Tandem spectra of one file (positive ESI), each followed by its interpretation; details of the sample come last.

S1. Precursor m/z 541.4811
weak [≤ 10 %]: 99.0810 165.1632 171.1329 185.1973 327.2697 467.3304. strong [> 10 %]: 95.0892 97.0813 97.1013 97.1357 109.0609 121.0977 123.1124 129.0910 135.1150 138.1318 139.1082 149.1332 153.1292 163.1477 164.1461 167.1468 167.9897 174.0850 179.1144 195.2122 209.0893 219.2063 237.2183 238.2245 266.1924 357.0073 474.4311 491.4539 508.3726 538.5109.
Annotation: Small ions: 165.1632 C12H21+, 163.1477 C12H19+, 149.1332 C11H17+, 99.0810 C6H11O+, 97.1013 C7H13+. No confident formula. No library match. Retention time: 567 s.

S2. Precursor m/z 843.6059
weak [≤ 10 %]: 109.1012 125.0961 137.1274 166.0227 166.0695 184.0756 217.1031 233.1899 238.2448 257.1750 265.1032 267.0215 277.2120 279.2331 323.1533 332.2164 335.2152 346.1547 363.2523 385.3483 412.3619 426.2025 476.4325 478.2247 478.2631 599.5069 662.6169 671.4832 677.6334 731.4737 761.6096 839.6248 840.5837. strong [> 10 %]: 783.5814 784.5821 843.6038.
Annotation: Precursor loses C2H4O2 to 783.5814. Small ions: 109.1012 C8H13+. No confident formula. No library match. Retention time: 578 s.

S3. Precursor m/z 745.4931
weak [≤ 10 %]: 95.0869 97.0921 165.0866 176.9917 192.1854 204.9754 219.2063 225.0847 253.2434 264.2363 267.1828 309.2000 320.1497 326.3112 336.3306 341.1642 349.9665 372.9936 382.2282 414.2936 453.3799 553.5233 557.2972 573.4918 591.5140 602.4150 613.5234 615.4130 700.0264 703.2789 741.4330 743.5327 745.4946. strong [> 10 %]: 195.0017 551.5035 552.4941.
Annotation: Ion formula probably C38H75NaO10P+. Retention time: 609 s.
Annotated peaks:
- 745.4946: C38H75NaO10P+ precursor
- 195.0017: C3H9NaO6P+
- 176.9917: C3H7NaO5P+

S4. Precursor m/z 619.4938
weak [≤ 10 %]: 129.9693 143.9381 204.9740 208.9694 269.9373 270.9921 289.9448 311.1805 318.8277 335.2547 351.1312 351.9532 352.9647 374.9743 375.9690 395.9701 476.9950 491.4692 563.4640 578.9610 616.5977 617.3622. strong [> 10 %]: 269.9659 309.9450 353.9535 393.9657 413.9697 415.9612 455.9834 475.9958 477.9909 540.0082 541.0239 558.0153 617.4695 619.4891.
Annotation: Ion formula probably C36H68NaO6+. The call may need more than this one scan. Much of the strong signal is not assigned to this ion. Retention time: 618 s.

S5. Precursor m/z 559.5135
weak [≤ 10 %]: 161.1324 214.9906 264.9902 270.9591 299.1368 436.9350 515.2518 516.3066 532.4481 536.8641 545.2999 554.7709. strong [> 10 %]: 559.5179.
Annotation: Composition C34H68N2NaO2+; not identified further. This ion alone may not settle the call. Retention time: 625 s.

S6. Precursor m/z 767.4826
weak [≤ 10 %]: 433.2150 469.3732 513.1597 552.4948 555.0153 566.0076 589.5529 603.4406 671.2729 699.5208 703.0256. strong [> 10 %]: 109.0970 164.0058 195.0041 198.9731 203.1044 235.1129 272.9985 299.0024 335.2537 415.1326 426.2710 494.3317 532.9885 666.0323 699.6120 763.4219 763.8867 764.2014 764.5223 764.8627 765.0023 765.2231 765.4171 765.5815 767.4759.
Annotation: Ion formula probably C40H73NaO10P+. Retention time: 664 s.

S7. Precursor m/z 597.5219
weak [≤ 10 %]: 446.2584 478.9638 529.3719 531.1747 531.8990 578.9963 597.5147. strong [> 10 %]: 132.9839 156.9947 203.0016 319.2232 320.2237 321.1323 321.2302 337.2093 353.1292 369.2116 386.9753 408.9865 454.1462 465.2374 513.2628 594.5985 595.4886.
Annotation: Composition C35H69N2O5+; not identified further. This scan alone may not settle the call. Much of the strong signal is not assigned to this ion. Retention time: 711 s.

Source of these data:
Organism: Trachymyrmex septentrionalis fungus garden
MS platform: maXis
Study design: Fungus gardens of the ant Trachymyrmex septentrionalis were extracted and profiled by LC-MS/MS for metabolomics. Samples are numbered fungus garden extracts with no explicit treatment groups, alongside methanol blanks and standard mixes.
Sample: extract: DCM:MeOH 2:1; material: fungus garden; method: C18 UHPLC, maXis Q-TOF ESI
Project: 20180213 NSF FGA metadata MassIVE
Repository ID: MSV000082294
